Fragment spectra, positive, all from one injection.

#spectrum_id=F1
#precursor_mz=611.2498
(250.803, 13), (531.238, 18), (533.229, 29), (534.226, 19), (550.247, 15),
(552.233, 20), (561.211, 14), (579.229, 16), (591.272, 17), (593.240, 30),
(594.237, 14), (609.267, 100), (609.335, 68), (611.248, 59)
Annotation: Best ion formula, uncertain: C34H35N4O7+. Elutes at 7.5 min.

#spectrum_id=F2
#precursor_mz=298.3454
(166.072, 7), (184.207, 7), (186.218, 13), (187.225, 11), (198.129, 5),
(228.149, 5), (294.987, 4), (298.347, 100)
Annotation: Best ion formula, uncertain: C20H44N+. A better scan would help confirm this. Elutes at 6.9 min.

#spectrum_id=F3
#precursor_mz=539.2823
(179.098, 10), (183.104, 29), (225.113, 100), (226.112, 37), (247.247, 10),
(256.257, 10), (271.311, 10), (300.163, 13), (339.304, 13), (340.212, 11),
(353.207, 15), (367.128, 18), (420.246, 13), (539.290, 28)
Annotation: Best ion formula, uncertain: C26H44NaO10+. A better scan would help confirm this. Elutes at 7.1 min.

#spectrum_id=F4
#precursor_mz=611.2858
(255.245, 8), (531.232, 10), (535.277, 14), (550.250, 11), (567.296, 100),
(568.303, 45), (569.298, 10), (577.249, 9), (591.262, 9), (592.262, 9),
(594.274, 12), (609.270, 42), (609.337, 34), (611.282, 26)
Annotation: Best ion formula, uncertain: C35H39N4O6+. Elutes at 8.3 min.

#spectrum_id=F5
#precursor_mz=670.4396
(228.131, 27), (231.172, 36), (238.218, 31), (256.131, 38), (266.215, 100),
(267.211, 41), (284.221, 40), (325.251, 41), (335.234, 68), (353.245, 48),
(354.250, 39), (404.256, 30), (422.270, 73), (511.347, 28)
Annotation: Best ion formula, uncertain: C33H60N5O9+. Elutes at 7.0 min.
Ranked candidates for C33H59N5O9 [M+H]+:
Stephensiolide I, CCCCCCCCCCCC(=O)NC1C(=O)NC(CO)C(=O)NC(CO)C(=O)NC(C(C)C)C(=O)NC(C(C)CC)C(=O)OC1C 0.20
something else 0.80
Assigned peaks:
m/z 511.347 C26H47N4O6+
m/z 404.256 C24H36O5+•
m/z 353.245 C19H33N2O4+
m/z 335.234 C19H31N2O3+
m/z 325.251 C21H31N3+•
m/z 284.221 C16H30NO3+
m/z 267.211 C20H27+
m/z 231.172 C14H21N3+•
m/z 228.131 C5H18N5O5+

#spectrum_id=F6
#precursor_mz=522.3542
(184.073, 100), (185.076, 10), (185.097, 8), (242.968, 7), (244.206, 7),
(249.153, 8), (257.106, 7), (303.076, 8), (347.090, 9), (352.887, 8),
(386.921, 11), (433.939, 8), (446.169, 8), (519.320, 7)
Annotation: Best ion formula, uncertain: C26H53NO7P+. Elutes at 6.6 min.
Assigned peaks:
m/z 244.206 C17H26N+
m/z 184.073 C5H15NO4P+

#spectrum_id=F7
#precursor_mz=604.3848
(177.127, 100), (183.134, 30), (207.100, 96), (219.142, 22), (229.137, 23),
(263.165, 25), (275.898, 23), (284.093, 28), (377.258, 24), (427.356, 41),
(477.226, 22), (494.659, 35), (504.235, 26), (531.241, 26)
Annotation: [M+NH4]+ of C34H50O8; best candidate, uncertain: Cc1cc(CCC(=O)OCCOCCOCCOC(=O)CCc2cc(C)c(O)c(C(C)(C)C)c2)cc(C(C)(C)C)c1O. Elutes at 7.5 min.

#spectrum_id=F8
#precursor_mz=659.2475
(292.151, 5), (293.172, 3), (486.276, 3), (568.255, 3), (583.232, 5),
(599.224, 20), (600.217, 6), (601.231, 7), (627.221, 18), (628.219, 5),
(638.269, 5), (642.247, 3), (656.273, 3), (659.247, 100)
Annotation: Best ion formula, uncertain: C35H40NaO11+. A better scan would help confirm this. Elutes at 8.1 min.
Assigned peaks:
m/z 659.247 precursor
m/z 627.221 C34H36NaO10+ (loss of CH4O)
m/z 599.224 C33H36NaO9+ (loss of C2H4O2)
m/z 486.276 C32H38O4+•
m/z 293.172 C15H26NaO4+

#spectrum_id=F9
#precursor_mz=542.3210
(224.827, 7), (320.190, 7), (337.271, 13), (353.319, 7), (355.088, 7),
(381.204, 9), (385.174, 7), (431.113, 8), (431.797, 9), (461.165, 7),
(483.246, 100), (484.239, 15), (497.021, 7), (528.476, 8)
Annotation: Tentatively the lipid LPC 18:2 (C26H50NO7P, [M+Na]+). Elutes at 6.3 min.
Assigned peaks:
m/z 483.246 C23H41NaO7P+ (loss of C3H9N)
m/z 385.174 C17H31NaO6P+
m/z 381.204 C17H34O7P+
m/z 337.271 C19H38NaO3+

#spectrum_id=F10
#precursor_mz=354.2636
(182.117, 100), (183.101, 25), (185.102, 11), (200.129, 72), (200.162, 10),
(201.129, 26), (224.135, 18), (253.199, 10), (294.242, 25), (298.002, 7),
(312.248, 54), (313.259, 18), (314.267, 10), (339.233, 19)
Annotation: Best ion formula, uncertain: C20H36NO4+. A better scan would help confirm this. Elutes at 6.6 min.
Assigned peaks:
m/z 294.242 C18H32NO2+ (loss of C2H4O2)
m/z 200.129 C10H18NO3+
m/z 183.101 C10H15O3+
m/z 182.117 C10H16NO2+

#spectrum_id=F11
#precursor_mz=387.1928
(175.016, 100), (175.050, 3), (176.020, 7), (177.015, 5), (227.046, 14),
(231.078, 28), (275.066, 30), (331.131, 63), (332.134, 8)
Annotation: Best ion formula, uncertain: C19H32O6P+. Elutes at 5.7 min.
Ranked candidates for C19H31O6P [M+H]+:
CC(C)(C)c1ccc(OP2(=O)OCC(CO)(CO)CO2)c(C(C)(C)C)c1 (in silico) 0.18
something else 0.82
Assigned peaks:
m/z 331.131 C15H24O6P+ (loss of C4H8)
m/z 231.078 C10H16O4P+
m/z 227.046 C10H12O4P+
m/z 175.016 C6H8O4P+

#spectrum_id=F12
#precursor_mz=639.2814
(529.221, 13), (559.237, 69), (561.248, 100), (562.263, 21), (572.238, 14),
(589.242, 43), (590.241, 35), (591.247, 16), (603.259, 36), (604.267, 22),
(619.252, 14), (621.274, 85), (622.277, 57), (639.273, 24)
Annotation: Best ion formula, uncertain: C36H39N4O7+. Elutes at 8.2 min.
Ranked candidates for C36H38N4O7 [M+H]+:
C=Cc1c2[nH]c(c1C)C=C1NC(=C3c4[nH]c(c(CO)c4C(=O)C3C(=O)OC)C=c3[nH]c(c(C=O)c3CC)=C2)C(CCC(=O)OC)C1C 0.05
CCC1=C(C=O)c2cc3[nH]c(c(C)c4nc(c5c6[nH]c(cc1n2)c(CC)c6C(=O)C5)C(CCC(=O)OC)C4C)c(C(=O)O)c3C(C)O (in silico) 0.05
C=Cc1c2[nH]c(c1CO)C=C1NC(=C3c4[nH]c(c(C)c4C(=O)C3C(=O)OC)C=c3[nH]c(c(C=O)c3CC)=C2)C(CCC(=O)OC)C1C 0.04
something else 0.86
Assigned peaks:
m/z 639.273 precursor
m/z 622.277 C36H38N4O6+•
m/z 604.267 C36H36N4O5+•
m/z 603.259 C36H35N4O5+ (loss of 2 H2O)
m/z 589.242 C35H33N4O5+ (loss of CH6O2)
m/z 572.238 C32H34N3O7+ (loss of C4H5N)
m/z 561.248 C34H33N4O4+ (loss of C2H6O3)

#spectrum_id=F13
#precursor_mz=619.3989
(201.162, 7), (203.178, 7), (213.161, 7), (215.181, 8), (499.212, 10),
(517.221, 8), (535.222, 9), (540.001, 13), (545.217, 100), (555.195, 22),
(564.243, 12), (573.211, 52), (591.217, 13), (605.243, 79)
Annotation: Ion formula C39H55O6+; adduct and structure open. A better scan would help confirm this. Much of the strong signal is not assigned to this ion. Elutes at 7.5 min.

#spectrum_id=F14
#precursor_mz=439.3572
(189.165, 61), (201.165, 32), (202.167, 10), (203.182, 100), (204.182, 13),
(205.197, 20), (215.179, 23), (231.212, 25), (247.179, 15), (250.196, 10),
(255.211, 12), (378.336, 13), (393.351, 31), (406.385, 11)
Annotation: Best ion formula, uncertain: C30H47O2+. Elutes at 7.9 min.

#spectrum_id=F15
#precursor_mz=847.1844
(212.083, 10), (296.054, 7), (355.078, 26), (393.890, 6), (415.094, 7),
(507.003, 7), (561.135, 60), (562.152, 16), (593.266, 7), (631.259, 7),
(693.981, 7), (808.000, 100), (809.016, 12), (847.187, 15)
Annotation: Best ion formula, uncertain: C43H36NaO17+. A better scan would help confirm this. Elutes at 5.7 min.

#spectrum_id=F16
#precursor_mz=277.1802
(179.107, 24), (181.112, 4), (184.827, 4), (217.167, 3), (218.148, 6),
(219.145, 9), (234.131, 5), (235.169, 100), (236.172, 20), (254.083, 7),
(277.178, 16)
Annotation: Ion C17H25O3+, likely [M+H]+ of C17H24O3; structure open. A better scan would help confirm this. Elutes at 6.8 min.
Ranked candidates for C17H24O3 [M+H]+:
(2,6-ditert-butyl-4-formylphenyl) acetate, CC(=O)Oc1c(C(C)(C)C)cc(C=O)cc1C(C)(C)C 0.10
something else 0.90
Assigned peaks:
m/z 277.178 precursor
m/z 235.169 C15H23O2+ (loss of C2H2O)
m/z 179.107 C11H15O2+ (loss of C6H10O)

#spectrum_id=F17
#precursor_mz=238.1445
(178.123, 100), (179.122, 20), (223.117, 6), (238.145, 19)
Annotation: Ion C13H20NO3+, likely [M+H]+ of C13H19NO3; structure open. A better scan would help confirm this. Elutes at 4.9 min.
Assigned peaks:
m/z 238.145 precursor
m/z 178.123 C11H16NO+ (loss of C2H4O2)

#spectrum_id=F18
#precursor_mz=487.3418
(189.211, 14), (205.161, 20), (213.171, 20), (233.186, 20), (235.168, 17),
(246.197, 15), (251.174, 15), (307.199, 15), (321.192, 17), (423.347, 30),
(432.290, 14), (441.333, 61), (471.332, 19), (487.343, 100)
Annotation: Ion formula C30H47O5+; adduct and structure open. A better scan would help confirm this. Much of the strong signal is not assigned to this ion. Elutes at 5.5 min.

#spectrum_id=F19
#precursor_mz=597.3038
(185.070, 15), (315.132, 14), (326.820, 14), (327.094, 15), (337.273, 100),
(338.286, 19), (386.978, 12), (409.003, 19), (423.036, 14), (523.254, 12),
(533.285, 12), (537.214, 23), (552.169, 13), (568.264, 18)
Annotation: Tentatively the lipid LPI 18:2 (C27H49O12P, [M+H]+). Elutes at 6.1 min.

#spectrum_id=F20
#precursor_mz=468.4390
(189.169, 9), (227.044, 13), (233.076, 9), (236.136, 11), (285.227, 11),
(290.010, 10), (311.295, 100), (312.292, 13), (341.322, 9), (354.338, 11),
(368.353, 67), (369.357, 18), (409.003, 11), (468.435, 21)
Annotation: Ion formula C29H58NO3+; adduct and structure open. A better scan would help confirm this. Elutes at 8.1 min.
Assigned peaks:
m/z 368.353 C23H46NO2+
m/z 311.295 C20H39O2+

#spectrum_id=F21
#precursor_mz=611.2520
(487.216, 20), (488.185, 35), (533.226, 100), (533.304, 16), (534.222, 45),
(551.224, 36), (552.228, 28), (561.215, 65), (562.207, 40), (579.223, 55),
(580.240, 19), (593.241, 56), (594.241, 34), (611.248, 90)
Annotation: Best ion formula, uncertain: C34H35N4O7+. A better scan would help confirm this. Elutes at 7.4 min.
Ranked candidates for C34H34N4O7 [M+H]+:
C=Cc1c(C)c2cc3[nH]c(cc4nc(cc5nc(cc1[nH]2)C(C(O)O)=C5CCC(=O)O)C(CCC(=O)O)=C4C)c(CO)c3C=C 0.15
C=CC1=C(CO)c2cc3[nH]c(cc4nc(cc5[nH]c(cc1n2)c(C)c5C=C)C(C(O)O)=C4CCC(=O)O)c(CCC(=O)O)c3C 0.03
something else 0.82
Assigned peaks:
m/z 611.248 precursor
m/z 593.241 C34H33N4O6+ (loss of H2O)
m/z 579.223 C33H31N4O6+ (loss of CH4O)
m/z 561.215 C33H29N4O5+ (loss of CH6O2)
m/z 534.222 C29H32N3O7+ (loss of C5H3N)
m/z 533.226 C30H33N2O7+ (loss of C4H2N2)
m/z 488.185 C32H26NO4+
m/z 487.216 C33H29NO3+•

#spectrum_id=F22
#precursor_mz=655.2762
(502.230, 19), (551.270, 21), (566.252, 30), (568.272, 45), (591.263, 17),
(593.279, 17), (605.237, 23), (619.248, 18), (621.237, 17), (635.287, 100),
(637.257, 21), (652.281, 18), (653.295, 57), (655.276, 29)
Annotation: Best ion formula, uncertain: C36H39N4O8+. Elutes at 8.1 min.

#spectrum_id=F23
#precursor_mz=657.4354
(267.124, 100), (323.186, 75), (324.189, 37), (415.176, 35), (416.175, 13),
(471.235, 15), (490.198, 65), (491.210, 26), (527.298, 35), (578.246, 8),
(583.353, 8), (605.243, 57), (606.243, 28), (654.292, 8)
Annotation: [M+H]+ of C39H60O8; best candidate, uncertain: CC(C)(C)c1cc(CCC(=O)OCC(CO)(CO)COC(=O)CCc2cc(C(C)(C)C)c(O)c(C(C)(C)C)c2)cc(C(C)(C)C)c1O. Elutes at 8.3 min.
Ranked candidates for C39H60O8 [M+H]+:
CC(C)(C)c1cc(CCC(=O)OCC(CO)(CO)COC(=O)CCc2cc(C(C)(C)C)c(O)c(C(C)(C)C)c2)cc(C(C)(C)C)c1O 0.55
CC(C)(C)c1cc(CCC(=O)OCC(C)(COC(=O)CCc2cc(C(C)(C)C)c(O)c(C(C)(C)C)c2)C(O)O)cc(C(C)(C)C)c1O 0.03
something else 0.42
Assigned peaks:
m/z 527.298 C31H43O7+
m/z 471.235 C27H35O7+
m/z 415.176 C23H27O7+
m/z 323.186 C18H27O5+
m/z 267.124 C14H19O5+

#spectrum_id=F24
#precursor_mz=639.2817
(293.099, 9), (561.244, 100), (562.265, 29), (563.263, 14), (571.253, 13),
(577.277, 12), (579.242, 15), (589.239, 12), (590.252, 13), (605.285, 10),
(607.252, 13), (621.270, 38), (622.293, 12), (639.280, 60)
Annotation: Best ion formula, uncertain: C36H39N4O7+. Likely class: Tetrapyrroles and derivatives. Elutes at 7.9 min.
Ranked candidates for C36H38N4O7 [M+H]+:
C=Cc1c2[nH]c(c1C)C=C1NC(=C3c4[nH]c(c(CO)c4C(=O)C3C(=O)OC)C=c3[nH]c(c(C=O)c3CC)=C2)C(CCC(=O)OC)C1C 0.18
C=Cc1c2[nH]c(c1CO)C=C1NC(=C3c4[nH]c(c(C)c4C(=O)C3C(=O)OC)C=c3[nH]c(c(C=O)c3CC)=C2)C(CCC(=O)OC)C1C 0.14
something else 0.68
Assigned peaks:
m/z 639.280 precursor
m/z 621.270 C36H37N4O6+ (loss of H2O)
m/z 607.252 C35H35N4O6+ (loss of CH4O)
m/z 590.252 C35H34N4O5+•
m/z 571.253 C32H35N4O6+ (loss of C4H4O)
m/z 561.244 C31H35N3O7+•

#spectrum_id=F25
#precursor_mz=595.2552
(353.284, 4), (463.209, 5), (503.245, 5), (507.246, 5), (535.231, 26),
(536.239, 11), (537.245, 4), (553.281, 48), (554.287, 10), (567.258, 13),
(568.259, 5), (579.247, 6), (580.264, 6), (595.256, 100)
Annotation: Best ion formula, uncertain: C34H35N4O6+. A better scan would help confirm this. Elutes at 7.6 min.

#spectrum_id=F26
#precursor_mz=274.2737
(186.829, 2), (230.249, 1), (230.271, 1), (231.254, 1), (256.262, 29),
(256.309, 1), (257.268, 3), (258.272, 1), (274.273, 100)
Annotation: Ion C16H36NO2+, likely [M+H]+ of C16H35NO2; structure open. A better scan would help confirm this. Elutes at 5.3 min.
Ranked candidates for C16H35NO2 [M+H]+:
Lauryldiethanolamine, CCCCCCCCCCCCN(CCO)CCO 0.16
something else 0.84
Assigned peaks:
m/z 274.273 precursor
m/z 256.262 C16H34NO+ (loss of H2O)

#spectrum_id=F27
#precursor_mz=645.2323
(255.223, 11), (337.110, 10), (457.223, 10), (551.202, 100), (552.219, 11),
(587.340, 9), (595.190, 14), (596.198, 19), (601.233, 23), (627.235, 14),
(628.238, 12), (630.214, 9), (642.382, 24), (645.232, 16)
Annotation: Best ion formula, uncertain: C35H34N4NaO7+. Another ion of the same compound would help confirm this. Elutes at 7.5 min.

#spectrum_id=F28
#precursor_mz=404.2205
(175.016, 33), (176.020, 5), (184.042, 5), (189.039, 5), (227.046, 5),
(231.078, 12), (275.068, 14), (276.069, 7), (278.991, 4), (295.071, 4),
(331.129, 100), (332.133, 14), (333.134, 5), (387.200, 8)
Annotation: Reads as metal adduct ion. Elutes at 5.8 min.

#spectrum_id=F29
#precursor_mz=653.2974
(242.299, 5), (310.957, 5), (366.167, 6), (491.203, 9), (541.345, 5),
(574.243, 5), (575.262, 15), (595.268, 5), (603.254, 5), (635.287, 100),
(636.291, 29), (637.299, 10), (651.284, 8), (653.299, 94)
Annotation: Best ion formula, uncertain: C37H41N4O7+. Elutes at 8.0 min.
Assigned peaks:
m/z 653.299 precursor
m/z 635.287 C37H39N4O6+ (loss of H2O)
m/z 575.262 C32H37N3O7+•

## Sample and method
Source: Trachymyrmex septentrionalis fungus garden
Acquired on: maXis
Sample metadata: extract: dichloromethane/methanol; method: C18 reversed phase, ESI, maXis Q-TOF; material: fungus garden
Dataset: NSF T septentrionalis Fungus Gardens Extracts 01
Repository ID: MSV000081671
